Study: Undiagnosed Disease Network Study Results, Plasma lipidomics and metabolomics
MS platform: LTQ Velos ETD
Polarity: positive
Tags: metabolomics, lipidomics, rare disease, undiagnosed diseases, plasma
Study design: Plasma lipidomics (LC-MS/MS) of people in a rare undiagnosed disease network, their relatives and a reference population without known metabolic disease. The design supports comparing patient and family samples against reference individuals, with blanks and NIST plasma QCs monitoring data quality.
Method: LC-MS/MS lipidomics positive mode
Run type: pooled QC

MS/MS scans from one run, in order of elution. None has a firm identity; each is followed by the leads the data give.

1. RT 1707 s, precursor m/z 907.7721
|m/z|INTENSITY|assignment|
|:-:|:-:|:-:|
|625.5576|100|C42H73O3+|
|623.5629|53|C39H75O5+|
|627.5654|36||
|651.5677|17|C42H76NaO3+|
|601.5380|10|C36H73O6+|
|626.5457|9||
|603.5945|9||
|624.6622|8||
|599.5397|5||
|605.5546|4||
Annotation: Best ion formula, uncertain: C57H104NaO6+.

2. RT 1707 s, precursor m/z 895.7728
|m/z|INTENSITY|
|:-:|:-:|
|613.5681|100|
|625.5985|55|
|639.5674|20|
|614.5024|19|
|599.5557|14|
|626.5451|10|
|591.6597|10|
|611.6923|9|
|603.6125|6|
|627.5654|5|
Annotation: The ion is C56H104NaO6+. This scan alone may not settle the call.

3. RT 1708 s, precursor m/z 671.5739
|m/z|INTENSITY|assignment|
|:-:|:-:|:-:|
|303.2302|100|C18H32NaO2+|
|671.5757|87|precursor|
|369.3526|15|C27H45+|
|304.2336|15||
|161.1329|6|C12H17+|
|147.1172|5|C11H15+|
Annotation: Tentatively the lipid CE 18:2 (C45H76O2, [M+Na]+).

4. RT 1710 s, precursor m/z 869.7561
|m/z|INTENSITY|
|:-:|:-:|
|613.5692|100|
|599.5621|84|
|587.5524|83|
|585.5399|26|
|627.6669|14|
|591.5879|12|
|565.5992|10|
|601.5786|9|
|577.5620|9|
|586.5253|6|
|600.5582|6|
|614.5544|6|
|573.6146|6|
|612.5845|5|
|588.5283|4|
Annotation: The ion is C54H102NaO6+. This scan alone may not settle the call.

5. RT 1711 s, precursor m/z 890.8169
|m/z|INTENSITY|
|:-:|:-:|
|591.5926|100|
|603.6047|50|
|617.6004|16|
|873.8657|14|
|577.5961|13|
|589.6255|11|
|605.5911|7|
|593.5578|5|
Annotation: Best ion formula, uncertain: C56H108NO6+.

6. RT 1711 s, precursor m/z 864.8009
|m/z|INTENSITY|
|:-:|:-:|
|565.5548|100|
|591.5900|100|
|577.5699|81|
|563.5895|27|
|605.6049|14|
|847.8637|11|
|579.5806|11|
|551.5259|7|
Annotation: Best ion formula, uncertain: C54H106NO6+. This scan alone may not settle the call.

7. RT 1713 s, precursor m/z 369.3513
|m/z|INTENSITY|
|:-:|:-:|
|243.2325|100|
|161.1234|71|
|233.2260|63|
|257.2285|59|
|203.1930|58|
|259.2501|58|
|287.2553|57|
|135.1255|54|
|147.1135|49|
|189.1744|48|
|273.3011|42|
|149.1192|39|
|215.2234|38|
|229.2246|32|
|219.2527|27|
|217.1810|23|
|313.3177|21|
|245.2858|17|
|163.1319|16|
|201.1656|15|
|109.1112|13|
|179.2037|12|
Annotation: The ion is C27H45+. This scan alone may not settle the call. Some main peaks are unassigned, so the spectrum may be mixed.

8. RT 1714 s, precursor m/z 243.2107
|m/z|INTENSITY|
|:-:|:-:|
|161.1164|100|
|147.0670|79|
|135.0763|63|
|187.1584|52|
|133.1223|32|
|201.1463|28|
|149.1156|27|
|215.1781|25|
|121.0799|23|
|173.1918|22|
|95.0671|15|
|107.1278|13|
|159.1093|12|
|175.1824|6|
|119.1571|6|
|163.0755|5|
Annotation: The ion is C18H27+. This scan alone may not settle the call. Some main peaks are unassigned, so the spectrum may be mixed.

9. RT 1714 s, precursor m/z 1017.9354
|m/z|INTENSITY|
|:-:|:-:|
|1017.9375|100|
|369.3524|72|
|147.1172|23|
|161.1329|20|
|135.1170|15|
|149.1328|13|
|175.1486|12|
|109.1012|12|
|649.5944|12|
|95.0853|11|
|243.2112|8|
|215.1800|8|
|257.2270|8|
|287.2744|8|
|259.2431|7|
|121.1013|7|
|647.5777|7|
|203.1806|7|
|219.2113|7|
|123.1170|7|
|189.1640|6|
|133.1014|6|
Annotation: Low-mass fragments fit 161.1329 C12H17+, 149.1328 C11H17+, 147.1172 C11H15+, 135.1170 C10H15+, 133.1014 C10H13+, 123.1170 C9H15+, 121.1013 C9H13+, 109.1012 C8H13+, 95.0853 C7H11+. No confident formula. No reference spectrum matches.

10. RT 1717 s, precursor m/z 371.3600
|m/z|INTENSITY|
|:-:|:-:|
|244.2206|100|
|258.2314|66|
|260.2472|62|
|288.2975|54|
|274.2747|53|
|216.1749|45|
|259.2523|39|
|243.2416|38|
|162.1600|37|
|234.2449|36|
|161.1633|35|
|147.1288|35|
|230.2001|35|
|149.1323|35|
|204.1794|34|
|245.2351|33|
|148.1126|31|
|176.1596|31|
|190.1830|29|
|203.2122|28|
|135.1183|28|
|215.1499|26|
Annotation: Low-mass fragments fit 162.1600 C7H20N3O+, 149.1323 C11H17+, 148.1126 C10H14N+. No confident formula. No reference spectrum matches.

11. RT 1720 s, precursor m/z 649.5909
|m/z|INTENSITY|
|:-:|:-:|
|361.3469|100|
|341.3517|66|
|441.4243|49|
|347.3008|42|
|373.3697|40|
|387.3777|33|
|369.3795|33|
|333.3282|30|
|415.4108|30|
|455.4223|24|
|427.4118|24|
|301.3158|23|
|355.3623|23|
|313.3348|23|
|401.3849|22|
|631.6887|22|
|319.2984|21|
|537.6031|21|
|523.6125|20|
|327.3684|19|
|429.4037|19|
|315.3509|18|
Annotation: Best ion formula, uncertain: C45H77O2+. This scan alone may not settle the call. Some main peaks are unassigned, so the spectrum may be mixed.

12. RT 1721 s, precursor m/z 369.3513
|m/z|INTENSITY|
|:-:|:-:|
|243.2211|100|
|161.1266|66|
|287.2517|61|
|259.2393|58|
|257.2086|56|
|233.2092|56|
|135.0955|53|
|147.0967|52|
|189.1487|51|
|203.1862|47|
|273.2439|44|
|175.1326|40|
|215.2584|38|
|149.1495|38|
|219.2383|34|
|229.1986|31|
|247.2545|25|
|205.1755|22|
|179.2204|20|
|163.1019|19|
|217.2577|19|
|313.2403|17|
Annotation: Best ion formula, uncertain: C27H45+. This scan alone may not settle the call. Some main peaks are unassigned, so the spectrum may be mixed.

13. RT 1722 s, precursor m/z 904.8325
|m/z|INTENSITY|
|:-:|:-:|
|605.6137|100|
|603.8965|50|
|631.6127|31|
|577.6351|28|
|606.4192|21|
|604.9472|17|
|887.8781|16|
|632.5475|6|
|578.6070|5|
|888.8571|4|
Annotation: Best ion formula, uncertain: C57H110NO6+.

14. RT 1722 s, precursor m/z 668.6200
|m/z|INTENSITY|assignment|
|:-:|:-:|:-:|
|311.2948|100|C20H39O2+|
|283.2637|93|C18H35O2+|
|668.6200|81|precursor|
|650.6447|6||
|433.6531|4||
|352.7601|4||
Annotation: Best ion formula, uncertain: C41H82NO5+.

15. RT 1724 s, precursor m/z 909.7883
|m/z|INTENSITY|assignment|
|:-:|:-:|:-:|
|627.6025|100|C41H80NaO2+|
|625.5990|57||
|653.6161|18||
|599.5411|14||
|628.5602|10||
|605.5978|10||
|626.6042|7||
|603.5762|5||
Annotation: Ion C57H106NaO6+, likely [M+Na]+ of C57H106O6; structure open. Class: Glycerolipids. This scan alone may not settle the call.

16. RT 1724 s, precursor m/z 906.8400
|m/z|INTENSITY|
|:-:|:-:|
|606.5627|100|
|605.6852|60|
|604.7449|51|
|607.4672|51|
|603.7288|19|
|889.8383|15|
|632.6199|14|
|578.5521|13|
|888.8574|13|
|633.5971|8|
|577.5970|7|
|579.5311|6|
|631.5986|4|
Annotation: The ion is C57H110NO6+. What was isolated is the M+2 isotope of that ion.

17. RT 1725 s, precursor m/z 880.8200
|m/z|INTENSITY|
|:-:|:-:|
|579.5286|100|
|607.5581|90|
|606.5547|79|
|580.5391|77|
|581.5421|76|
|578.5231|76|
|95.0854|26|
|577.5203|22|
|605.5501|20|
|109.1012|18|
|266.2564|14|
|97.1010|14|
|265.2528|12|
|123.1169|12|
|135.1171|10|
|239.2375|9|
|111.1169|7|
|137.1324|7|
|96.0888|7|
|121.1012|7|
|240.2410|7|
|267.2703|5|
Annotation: Best ion formula, uncertain: C55H108NO6+. What was isolated is the M+2 isotope of that ion.

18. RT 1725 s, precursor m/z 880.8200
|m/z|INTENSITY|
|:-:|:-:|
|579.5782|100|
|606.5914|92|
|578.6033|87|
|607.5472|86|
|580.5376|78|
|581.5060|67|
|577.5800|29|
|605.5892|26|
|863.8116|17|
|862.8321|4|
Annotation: Best ion formula, uncertain: C55H108NO6+. What was isolated is the M+2 isotope of that ion.

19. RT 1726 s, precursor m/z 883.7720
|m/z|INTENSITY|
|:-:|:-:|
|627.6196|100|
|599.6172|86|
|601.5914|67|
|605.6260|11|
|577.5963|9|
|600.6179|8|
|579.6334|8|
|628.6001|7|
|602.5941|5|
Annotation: The ion is C55H104NaO6+. This scan alone may not settle the call.

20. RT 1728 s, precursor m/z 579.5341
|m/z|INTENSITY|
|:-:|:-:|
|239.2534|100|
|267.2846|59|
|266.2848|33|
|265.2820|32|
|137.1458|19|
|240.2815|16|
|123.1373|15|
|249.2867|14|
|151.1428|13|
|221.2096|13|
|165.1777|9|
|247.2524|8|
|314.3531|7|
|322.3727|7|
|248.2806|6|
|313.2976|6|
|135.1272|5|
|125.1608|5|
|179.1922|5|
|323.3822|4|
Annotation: The ion is C37H71O4+. This scan alone may not settle the call.

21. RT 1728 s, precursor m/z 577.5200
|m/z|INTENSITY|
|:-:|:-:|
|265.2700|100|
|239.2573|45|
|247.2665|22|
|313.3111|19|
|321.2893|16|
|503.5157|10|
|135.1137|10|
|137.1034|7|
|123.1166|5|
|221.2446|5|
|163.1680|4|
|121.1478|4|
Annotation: The ion is C37H69O4+. This scan alone may not settle the call.

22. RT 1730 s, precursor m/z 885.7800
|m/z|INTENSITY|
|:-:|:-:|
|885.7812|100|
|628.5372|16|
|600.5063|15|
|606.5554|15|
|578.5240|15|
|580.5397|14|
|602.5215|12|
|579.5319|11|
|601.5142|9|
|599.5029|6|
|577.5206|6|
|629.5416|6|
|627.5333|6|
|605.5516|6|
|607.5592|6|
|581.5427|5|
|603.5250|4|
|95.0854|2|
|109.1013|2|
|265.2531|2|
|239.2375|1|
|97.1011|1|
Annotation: The ion is C55H104NaO6+. Class: Glycerolipids. What was isolated is the M+2 isotope of that ion.
